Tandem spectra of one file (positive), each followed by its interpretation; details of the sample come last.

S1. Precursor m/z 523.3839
81.060:11 99.080:44[C6H11O+] 100.087:15 101.095:21[C6H13O+] 115.074:36[C6H11O2+] 116.043:9 117.091:100[C6H13O2+] 118.093:31 135.106:15 156.851:11 157.122:53[C9H17O2+] 158.135:25 173.120:12 175.133:73[C9H19O3+] 176.139:20 193.146:11 216.922:10 233.174:76[C12H25O4+] 234.176:11 235.195:10 251.195:11 253.195:16[C19H25+] 272.989:11 283.177:14[C12H27O7+] 284.180:11 291.216:18[C15H31O5+] 309.224:18[C15H33O6+] 349.260:23[C18H37O6+] 367.270:11[C18H39O7+] 407.296:10 407.319:11[C25H43O4+] 437.815:11 447.881:11 474.245:12 495.348:12[C25H51O9+ loss of C2H4] 503.324:16
Interpretation: Ion C27H55O9+, likely [M+H]+ of C27H54O9; structure open. RT = 473 s

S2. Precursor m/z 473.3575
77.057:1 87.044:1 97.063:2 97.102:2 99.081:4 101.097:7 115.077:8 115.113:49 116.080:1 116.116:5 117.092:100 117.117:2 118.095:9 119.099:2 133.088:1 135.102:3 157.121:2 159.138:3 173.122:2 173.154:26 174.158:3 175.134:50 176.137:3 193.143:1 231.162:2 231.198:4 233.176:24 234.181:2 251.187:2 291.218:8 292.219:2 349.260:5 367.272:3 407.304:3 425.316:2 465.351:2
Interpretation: Formula candidates: C25H49N2O6+, score 0.20. RT = 476 s

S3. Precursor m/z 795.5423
97.064:7 99.094:4 101.098:9[C6H13O+] 115.077:10[C6H11O2+] 115.113:76[C7H15O+] 115.153:4 116.115:4 117.092:62[C6H13O2+] 118.097:13 135.103:7[C6H15O3+] 157.124:6[C9H17O2+] 159.139:7[C9H19O2+] 170.955:4 173.116:4[C9H17O3+] 173.154:100[C10H21O2+] 174.157:13 175.133:89[C9H19O3+] 215.155:5 231.162:9 231.195:16[C13H27O3+] 233.174:24[C12H25O4+] 234.178:7 249.208:4[C13H29O4+] 251.187:6[C12H27O5+] 289.240:9[C16H33O4+] 291.217:12[C15H31O5+] 292.218:5 349.261:13[C18H37O6+] 365.254:5[C18H37O7+] 407.300:9[C21H43O7+] 465.342:6[C24H49O8+] 466.342:5 483.342:6 541.400:4[C27H57O10+] 640.489:5 793.587:5
Interpretation: Tentatively CC(O)COC(C)COC(C)COC(C)COC(C)COC(C)COC(C)COC(C)COC(C)COC(C)COC(C)COC(C)COC(C)CO (C39H80O14, [M+Na]+). RT = 481 s.
Candidates for C39H80O14 [M+Na]+, with the chance of each: CC(O)COC(C)COC(C)COC(C)COC(C)COC(C)COC(C)COC(C)COC(C)COC(C)COC(C)COC(C)COC(C)CO, p=0.59 | not listed, p=0.41

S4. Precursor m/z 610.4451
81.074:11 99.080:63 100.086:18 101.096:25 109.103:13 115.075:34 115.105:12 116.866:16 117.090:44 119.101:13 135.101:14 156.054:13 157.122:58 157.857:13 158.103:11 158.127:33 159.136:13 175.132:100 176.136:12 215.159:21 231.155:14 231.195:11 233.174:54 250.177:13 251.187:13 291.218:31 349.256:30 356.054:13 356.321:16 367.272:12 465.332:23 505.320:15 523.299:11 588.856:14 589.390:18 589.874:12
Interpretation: Small ions: 135.101 C6H15O3+, 109.103 C8H13+. RT = 506 s

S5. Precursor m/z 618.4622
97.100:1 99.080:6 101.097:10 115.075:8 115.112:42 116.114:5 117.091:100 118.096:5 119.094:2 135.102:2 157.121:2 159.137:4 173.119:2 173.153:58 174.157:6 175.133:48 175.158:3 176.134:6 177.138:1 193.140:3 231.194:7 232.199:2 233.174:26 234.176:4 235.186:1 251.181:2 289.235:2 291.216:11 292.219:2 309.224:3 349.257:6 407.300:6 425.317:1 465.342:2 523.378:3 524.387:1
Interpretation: Formula candidates: C33H64NO9+, score 0.11. RT = 529 s

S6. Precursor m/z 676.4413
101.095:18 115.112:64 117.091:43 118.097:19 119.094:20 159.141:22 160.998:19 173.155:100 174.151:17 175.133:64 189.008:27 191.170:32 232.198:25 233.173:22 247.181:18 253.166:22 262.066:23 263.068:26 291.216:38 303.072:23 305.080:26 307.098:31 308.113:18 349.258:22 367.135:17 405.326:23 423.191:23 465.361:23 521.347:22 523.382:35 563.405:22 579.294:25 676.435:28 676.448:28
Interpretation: Formula candidates: C38H62NO9+, score 0.30. RT = 545 s

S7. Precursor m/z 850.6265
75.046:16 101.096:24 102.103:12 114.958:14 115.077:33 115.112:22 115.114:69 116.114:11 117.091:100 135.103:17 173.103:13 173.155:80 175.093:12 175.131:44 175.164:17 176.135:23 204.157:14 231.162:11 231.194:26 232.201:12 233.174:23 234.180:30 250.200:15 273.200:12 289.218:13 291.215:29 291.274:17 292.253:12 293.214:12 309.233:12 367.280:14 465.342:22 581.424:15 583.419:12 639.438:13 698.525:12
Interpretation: Small ions: 102.103 C4H12N3+, 75.046 C3H7O2+. RT = 549 s

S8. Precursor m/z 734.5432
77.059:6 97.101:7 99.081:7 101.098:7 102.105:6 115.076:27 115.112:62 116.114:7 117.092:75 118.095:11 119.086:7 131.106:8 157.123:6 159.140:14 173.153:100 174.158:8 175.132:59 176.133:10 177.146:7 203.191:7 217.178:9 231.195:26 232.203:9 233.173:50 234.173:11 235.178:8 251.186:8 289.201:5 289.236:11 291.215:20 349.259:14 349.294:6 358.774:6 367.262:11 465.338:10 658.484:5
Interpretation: Small ions: 97.101 C7H13+, 77.059 C3H9O2+. RT = 572 s

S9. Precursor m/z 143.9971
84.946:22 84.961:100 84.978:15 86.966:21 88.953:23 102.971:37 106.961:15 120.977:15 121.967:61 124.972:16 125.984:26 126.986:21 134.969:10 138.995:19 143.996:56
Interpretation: Reads as inorganic or metal-containing ion. RT = 600 s

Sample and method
Organism or sample type: Homo sapiens
Mass spectrometer: maXis
Sample metadata: material: skin swab, armpit; clinical group: healthy; method: reverse phase C18, positive ESI, Maxis Impact II; time: Week 6
Project: Lululemon clothes study
